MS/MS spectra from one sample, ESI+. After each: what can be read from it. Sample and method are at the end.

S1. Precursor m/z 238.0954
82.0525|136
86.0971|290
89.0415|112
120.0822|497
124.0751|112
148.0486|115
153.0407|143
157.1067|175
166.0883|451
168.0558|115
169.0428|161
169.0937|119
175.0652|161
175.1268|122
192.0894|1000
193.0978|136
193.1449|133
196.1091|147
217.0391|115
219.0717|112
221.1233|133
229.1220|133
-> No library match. Formula: undetermined. Neutral losses: CH2O2 to 192.0894. Small ions: 120.0822 C8H10N+, 86.0971 C5H12N+. Possible markers: 120.0822 (phenylalanine immonium), 86.0971 (leucine or isoleucine immonium). It comes off at 1.8 min.

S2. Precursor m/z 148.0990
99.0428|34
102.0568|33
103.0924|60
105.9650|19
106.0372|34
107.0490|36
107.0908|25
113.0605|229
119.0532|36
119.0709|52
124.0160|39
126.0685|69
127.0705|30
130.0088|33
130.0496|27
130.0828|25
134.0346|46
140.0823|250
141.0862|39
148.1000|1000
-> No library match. Formula: undetermined. Neutral losses: C2H6O to 102.0568. Small ions: 119.0709 C5H11O3+, 102.0568 C4H8NO2+. It comes off at 2.0 min.

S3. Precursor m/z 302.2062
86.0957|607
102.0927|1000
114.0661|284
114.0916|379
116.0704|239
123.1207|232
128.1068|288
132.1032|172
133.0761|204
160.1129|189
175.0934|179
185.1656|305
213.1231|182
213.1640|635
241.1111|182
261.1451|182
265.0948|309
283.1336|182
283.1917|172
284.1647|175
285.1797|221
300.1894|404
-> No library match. Formula: undetermined. Neutral losses: NH3 to 285.1797. Small ions: 116.0704 C5H10NO2+, 102.0927 C5H12NO+, 86.0957 C5H12N+. Possible markers: 86.0957 (leucine or isoleucine immonium). It comes off at 1.9 min.

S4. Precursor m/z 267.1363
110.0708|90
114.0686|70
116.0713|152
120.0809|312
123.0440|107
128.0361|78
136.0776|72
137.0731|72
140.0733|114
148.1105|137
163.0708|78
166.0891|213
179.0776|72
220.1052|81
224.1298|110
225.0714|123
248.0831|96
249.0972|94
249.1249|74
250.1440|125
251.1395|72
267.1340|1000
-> Best ion formula, uncertain: C13H19N2O4+. This scan alone may not settle the call. It comes off at 1.9 min.

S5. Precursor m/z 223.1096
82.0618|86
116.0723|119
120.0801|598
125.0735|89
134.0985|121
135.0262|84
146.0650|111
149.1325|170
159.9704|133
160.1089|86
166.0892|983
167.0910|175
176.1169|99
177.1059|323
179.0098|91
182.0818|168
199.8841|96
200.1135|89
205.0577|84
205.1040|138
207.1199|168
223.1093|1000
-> Peaks explained: 182.0818 C9H12NO3+, 120.0801 C8H10N+. Best ion formula, uncertain: C11H15N2O3+. It comes off at 1.8 min.

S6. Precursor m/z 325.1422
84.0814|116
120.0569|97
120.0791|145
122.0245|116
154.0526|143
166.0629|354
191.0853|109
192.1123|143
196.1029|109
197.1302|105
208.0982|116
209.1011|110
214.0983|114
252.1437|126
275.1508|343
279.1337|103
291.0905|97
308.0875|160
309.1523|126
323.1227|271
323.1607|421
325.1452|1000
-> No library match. Formula: undetermined. Small ions: 84.0814 C5H10N+. Possible markers: 84.0814 (lysine or pipecolate immonium). It comes off at 1.8 min.

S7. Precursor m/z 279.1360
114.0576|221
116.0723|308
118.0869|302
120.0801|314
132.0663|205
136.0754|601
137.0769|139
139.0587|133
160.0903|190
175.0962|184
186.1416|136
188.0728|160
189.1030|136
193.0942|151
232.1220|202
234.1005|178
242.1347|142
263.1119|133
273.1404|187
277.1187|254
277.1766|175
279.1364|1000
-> Likely tyrosyl-proline, NC(Cc1ccc(O)cc1)C(=O)N1CCCC1C(=O)O or a close isomer (C14H18N2O4, [M+H]+). Class: Carboxylic acids and derivatives. This scan alone may not settle the call. Estimated probability 0.70. It comes off at 1.8 min.
Ranked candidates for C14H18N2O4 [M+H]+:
- tyrosyl-proline, NC(Cc1ccc(O)cc1)C(=O)N1CCCC1C(=O)O (31%)
- none of these (69%)

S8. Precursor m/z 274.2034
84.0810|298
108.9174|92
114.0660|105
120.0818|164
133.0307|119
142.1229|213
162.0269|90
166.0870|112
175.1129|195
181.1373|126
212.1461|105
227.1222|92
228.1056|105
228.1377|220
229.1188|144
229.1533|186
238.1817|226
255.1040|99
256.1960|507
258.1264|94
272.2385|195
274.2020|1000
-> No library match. Formula: undetermined. Neutral losses: 2 H2O to 238.1817. Small ions: 84.0810 C5H10N+. Possible markers: 84.0810 (lysine or pipecolate immonium). It comes off at 2.0 min.

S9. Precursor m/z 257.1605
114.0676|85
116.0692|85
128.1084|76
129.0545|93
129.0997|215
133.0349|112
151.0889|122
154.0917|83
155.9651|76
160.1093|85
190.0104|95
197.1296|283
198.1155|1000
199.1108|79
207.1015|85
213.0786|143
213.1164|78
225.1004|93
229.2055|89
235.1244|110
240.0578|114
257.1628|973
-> Composition C11H21N4O3+; not identified further. This scan alone may not settle the call. It comes off at 1.8 min.

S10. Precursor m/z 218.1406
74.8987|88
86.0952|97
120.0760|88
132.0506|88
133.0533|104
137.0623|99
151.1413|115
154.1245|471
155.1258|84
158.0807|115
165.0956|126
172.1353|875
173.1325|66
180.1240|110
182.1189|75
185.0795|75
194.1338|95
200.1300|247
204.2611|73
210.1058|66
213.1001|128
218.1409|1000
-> Fragment formulas: 200.1300 C10H18NO3+, 182.1189 C10H16NO2+, 180.1240 C7H18NO4+, 172.1353 C9H18NO2+, 158.0807 C7H12NO3+, 154.1245 C9H16NO+. Best ion formula, uncertain: C10H20NO4+. Class: Carboxylic acids and derivatives. Estimated probability 0.83. It comes off at 1.9 min.

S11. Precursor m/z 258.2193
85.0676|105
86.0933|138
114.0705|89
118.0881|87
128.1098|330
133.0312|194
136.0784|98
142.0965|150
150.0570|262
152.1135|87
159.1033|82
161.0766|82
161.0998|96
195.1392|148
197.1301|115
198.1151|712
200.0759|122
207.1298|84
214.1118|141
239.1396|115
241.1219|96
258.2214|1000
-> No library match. Formula: undetermined. Small ions: 118.0881 C5H12NO2+. It comes off at 1.7 min.

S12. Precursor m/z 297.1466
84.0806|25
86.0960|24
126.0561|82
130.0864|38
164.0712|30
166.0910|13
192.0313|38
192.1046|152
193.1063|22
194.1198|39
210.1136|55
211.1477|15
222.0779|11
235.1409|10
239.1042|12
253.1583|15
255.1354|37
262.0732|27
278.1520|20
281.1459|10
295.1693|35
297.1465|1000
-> Ion C14H21N2O5+, likely [M+H]+ of C14H20N2O5; structure open. Class: Carboxylic acids and derivatives. Estimated probability 0.90. It comes off at 1.8 min.
Ranked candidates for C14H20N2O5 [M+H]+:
- CC(=O)NC(CCCCn1cc(O)c(=O)cc1C)C(=O)O (in silico) (7%)
- CC(=O)NC(CCCCn1ccc(=O)c(O)c1C)C(=O)O (in silico) (5%)
- CC(=O)NC(CCCCNCC(=O)c1ccco1)C(=O)O (in silico) (4%)
- none of these (84%)

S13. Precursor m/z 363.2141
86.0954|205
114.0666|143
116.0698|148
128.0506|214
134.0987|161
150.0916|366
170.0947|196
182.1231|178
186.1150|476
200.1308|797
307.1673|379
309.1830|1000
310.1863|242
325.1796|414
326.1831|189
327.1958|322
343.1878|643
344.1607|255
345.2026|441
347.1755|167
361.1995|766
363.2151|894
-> Ion C16H31N2O7+, likely [M+H]+ of C16H30N2O7; structure open. This scan alone may not settle the call. Estimated probability 0.71. It comes off at 2.0 min.

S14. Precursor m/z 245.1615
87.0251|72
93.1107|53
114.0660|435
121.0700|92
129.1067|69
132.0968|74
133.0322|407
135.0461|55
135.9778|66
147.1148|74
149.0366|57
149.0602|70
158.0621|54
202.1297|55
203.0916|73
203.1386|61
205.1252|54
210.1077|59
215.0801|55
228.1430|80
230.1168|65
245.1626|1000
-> Best ion formula, uncertain: C10H21N4O3+. This scan alone may not settle the call. It comes off at 1.8 min.

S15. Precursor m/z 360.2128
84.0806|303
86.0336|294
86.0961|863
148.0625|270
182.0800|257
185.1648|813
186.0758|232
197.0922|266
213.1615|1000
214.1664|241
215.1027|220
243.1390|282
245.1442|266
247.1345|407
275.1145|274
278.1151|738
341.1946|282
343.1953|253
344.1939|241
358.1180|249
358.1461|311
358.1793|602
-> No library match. Formula: undetermined. Small ions: 86.0961 C5H12N+, 84.0806 C5H10N+. Possible markers: 86.0961 (leucine or isoleucine immonium), 84.0806 (lysine or pipecolate immonium). It comes off at 1.8 min.

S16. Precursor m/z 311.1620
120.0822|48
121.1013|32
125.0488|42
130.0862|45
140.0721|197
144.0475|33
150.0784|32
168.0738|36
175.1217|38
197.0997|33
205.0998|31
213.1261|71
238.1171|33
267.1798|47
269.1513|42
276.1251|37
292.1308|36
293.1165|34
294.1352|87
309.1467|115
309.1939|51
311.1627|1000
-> Ion C15H23N2O5+, likely [M+H]+ of C15H22N2O5; structure open. Class: Carboxylic acids and derivatives. This scan alone may not settle the call. Estimated probability 0.86. It comes off at 1.9 min.

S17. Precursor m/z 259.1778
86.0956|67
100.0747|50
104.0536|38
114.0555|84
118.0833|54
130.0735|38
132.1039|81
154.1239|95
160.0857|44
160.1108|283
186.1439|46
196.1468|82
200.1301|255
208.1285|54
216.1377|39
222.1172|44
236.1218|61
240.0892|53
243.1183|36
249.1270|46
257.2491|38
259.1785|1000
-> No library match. Tentative formulas, best first: C11H23N4O3+, score 0.12. Small ions: 114.0555 C5H8NO2+, 86.0956 C5H12N+. Possible markers: 86.0956 (leucine or isoleucine immonium). It comes off at 1.9 min.

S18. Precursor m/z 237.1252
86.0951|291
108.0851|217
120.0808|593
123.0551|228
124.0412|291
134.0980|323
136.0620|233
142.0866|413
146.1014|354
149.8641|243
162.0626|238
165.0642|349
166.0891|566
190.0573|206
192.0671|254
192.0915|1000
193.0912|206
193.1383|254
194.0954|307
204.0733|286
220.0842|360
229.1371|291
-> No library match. Formula: undetermined. Neutral losses: C2H7N to 192.0671. Small ions: 134.0980 C9H12N+. It comes off at 1.8 min.

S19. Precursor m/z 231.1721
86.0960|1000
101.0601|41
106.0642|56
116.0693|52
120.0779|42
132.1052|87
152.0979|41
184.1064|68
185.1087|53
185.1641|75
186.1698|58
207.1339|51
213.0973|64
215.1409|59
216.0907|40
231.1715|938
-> Fragments: 185.1641 C10H21N2O+, 86.0960 C5H12N+. Ion C11H23N2O3+, likely [M+H]+ of C11H22N2O3; structure open. Class: Carboxylic acids and derivatives. Estimated probability 0.84. It comes off at 1.8 min.

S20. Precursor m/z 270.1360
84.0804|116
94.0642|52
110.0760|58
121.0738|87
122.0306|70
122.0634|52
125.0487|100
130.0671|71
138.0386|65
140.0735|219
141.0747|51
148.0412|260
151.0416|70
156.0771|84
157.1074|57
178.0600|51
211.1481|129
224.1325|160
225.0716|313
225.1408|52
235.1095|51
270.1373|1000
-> Best ion formula, uncertain: C13H20NO5+. This scan alone may not settle the call. It comes off at 1.9 min.

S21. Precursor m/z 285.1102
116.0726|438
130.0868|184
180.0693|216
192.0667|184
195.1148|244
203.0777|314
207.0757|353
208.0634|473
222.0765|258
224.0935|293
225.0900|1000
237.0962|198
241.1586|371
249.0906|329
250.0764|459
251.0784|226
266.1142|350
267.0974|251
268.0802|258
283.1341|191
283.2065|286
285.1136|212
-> Composition C12H17N2O6+; not identified further. This scan alone may not settle the call. It comes off at 1.8 min.

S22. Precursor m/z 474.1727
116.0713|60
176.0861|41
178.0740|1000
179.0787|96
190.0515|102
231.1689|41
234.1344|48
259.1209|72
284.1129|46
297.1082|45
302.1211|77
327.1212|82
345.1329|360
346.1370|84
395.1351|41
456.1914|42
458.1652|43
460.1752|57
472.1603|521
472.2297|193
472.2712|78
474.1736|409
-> Tentatively Folinic acid, Nc1nc(=O)c2c([nH]1)NCC(CNc1ccc(C(=O)NC(CCC(=O)O)C(=O)O)cc1)N2C=O (C20H23N7O7, [M+H]+). Class: Carboxylic acids and derivatives. This scan alone may not settle the call. Estimated probability 0.70. It comes off at 2.0 min.
Ranked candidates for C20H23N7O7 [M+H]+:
- Folinic acid, Nc1nc(=O)c2c([nH]1)NCC(CNc1ccc(C(=O)NC(CCC(=O)O)C(=O)O)cc1)N2C=O (70%)
- CN1C(=O)c2nc(N)nc(=O)n2CC1CNc1ccc(C(=O)NC(CCC(=O)O)C(=O)O)cc1 (4%)
- 10-Formyltetrahydrofolate, Nc1nc2c(c(=O)[nH]1)NC(CN(C=O)c1ccc(C(=O)NC(CCC(=O)O)C(=O)O)cc1)CN2 (3%)
- none of these (23%)

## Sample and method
Sample origin: Mus musculus
Mass spectrometer: maXis
Preparation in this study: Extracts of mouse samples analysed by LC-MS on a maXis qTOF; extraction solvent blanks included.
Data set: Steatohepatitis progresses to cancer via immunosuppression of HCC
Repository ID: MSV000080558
